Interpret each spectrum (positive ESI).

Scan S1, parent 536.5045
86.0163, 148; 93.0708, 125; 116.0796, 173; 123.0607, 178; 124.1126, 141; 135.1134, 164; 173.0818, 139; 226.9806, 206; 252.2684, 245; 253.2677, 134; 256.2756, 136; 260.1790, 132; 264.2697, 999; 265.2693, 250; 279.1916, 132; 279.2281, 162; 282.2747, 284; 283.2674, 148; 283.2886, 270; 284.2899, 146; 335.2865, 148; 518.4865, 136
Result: Ion C34H66NO3+, likely [M+H]+ of C34H65NO3; structure open. Much of the strong signal is not assigned to this ion. RT 11.8 min.

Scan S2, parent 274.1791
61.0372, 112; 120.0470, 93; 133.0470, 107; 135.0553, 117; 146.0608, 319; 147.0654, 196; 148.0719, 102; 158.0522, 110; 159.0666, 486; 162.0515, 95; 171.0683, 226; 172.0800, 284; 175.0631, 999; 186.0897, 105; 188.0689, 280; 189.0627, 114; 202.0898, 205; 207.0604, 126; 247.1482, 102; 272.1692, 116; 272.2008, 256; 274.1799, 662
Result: Ion C17H24NO2+, likely [M+H]+ of C17H23NO2; structure open. RT 8.3 min.

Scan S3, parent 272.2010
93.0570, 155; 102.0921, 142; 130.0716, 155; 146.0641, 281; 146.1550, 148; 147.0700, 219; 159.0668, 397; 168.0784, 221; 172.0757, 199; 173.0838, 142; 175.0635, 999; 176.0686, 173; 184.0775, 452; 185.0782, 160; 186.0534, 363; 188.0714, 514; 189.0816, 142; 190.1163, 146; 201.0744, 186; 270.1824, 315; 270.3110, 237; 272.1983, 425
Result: Tentative composition C18H26NO+. Much of the strong signal is not assigned to this ion. RT 12.0 min.

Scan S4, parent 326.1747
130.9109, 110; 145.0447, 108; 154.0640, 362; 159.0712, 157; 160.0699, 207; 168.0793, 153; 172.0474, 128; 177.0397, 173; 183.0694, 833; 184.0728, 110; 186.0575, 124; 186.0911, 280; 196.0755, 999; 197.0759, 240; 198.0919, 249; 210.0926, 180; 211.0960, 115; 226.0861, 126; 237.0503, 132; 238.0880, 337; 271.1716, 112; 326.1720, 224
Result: Ion C20H24NO3+, likely [M+H]+ of C20H23NO3; structure open. RT 5.8 min.
Peaks: 154.0640: C11H8N+ | 186.0911: C12H12NO+ | 196.0755: C13H10NO+ | 198.0919: C13H12NO+ | 210.0926: C14H12NO+ | 226.0861: C14H12NO2+ | 238.0880: C15H12NO2+ | 271.1716: C18H23O2+ | 326.1720: C20H24NO3+ (precursor)

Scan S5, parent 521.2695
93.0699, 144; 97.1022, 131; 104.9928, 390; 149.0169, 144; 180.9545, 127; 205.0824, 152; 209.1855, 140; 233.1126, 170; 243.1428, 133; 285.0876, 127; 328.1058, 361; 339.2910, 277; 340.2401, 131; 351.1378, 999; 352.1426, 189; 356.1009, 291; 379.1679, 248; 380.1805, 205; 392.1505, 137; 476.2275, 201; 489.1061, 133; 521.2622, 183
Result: Fragments with one fitting formula: 97.1022 C7H13+, 93.0699 C7H9+. No confident formula. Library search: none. RT 6.7 min.

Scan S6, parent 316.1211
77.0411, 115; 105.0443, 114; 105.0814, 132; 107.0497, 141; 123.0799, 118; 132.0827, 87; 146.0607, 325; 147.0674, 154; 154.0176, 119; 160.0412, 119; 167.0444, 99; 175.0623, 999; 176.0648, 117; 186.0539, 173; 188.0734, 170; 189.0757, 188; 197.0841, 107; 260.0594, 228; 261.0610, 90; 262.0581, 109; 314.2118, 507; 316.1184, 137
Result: Mass differences fit C4H8 to 260.0594. No confident formula. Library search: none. RT 9.5 min.

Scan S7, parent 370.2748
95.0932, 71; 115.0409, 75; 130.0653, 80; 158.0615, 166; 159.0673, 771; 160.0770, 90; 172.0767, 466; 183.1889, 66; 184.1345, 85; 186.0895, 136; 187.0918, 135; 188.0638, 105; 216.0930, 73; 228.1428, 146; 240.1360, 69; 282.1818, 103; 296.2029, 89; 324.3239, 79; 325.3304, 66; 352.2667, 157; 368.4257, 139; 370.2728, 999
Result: Tentative composition C24H36NO2+. RT 8.0 min.
Peaks: 130.0653: C9H8N+ | 160.0770: C10H10NO+ | 172.0767: C11H10NO+ | 184.1345: C10H18NO2+ | 296.2029: C20H26NO+ | 370.2728: C24H36NO2+ (precursor)

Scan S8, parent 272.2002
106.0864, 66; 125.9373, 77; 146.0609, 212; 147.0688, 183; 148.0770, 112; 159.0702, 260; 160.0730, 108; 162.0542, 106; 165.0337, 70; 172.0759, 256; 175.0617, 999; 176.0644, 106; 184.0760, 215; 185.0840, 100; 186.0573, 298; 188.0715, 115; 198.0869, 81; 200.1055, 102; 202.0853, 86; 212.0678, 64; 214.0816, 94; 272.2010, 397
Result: No confident formula. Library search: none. RT 10.4 min.

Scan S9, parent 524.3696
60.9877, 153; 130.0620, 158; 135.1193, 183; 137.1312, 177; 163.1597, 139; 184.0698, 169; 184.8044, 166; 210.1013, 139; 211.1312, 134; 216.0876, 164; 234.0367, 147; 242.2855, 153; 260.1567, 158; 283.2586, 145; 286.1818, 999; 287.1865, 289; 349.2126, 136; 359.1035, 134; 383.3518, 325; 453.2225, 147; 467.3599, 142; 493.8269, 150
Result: Tentative composition C26H55NO7P+. This scan alone may not settle the call. RT 8.5 min.

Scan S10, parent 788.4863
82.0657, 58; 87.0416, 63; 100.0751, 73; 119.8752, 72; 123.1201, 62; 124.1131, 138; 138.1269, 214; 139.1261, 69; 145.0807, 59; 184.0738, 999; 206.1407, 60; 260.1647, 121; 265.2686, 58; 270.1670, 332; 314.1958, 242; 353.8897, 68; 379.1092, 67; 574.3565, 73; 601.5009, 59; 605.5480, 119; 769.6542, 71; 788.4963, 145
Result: Fragments with one fitting formula: 124.1131 C8H14N+, 82.0657 C5H8N+. No confident formula. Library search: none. RT 10.7 min.

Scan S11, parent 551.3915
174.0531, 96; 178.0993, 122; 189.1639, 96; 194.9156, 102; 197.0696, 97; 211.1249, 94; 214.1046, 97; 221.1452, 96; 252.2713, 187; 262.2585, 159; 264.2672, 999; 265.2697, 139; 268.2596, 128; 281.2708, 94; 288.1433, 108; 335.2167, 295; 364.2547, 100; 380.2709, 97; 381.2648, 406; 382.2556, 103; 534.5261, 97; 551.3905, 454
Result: No confident formula. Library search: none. RT 9.8 min.

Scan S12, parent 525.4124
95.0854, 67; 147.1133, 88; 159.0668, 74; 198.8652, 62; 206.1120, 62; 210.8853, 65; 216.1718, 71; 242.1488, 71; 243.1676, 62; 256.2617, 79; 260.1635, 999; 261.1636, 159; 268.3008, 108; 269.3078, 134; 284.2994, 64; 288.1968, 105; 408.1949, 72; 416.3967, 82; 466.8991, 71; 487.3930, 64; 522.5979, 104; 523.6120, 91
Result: Fragments with one fitting formula: 95.0854 C7H11+. No confident formula. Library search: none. RT 11.6 min.

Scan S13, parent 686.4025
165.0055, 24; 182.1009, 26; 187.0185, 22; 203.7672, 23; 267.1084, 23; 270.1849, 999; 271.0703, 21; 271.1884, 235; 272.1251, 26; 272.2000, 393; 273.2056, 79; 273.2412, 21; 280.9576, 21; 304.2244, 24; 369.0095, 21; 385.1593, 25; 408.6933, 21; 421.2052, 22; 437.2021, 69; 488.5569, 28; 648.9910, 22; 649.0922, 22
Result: Formula candidates: C35H61NO10P+, score 0.09. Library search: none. RT 6.2 min.

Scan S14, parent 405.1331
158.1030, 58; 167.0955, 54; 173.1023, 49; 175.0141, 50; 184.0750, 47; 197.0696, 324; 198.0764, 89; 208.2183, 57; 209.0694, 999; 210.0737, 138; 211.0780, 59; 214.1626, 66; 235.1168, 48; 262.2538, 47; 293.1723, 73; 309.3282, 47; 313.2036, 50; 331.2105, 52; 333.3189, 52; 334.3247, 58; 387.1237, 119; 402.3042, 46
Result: Mass differences fit H2O to 387.1237. Formula candidates: C16H25N2O8S+, score 0.20. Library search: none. RT 6.8 min.

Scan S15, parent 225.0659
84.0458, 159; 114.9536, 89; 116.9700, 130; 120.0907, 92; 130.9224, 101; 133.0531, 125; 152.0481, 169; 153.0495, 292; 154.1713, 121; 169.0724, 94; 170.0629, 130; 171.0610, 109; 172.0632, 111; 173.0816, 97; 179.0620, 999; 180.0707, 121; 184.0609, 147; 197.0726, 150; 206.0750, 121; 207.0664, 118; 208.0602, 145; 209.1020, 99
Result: Tentatively phenazine-1-carboxylic acid, O=C(O)c1cccc2nc3ccccc3nc12 (C13H8N2O2, [M+H]+). RT 10.8 min.

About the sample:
Organism listed for the study: Homo sapiens
Instrument: maXis
Preparation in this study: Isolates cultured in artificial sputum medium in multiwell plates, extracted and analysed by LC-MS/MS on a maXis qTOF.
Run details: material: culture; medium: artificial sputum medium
Title: CF Strains ASM Media
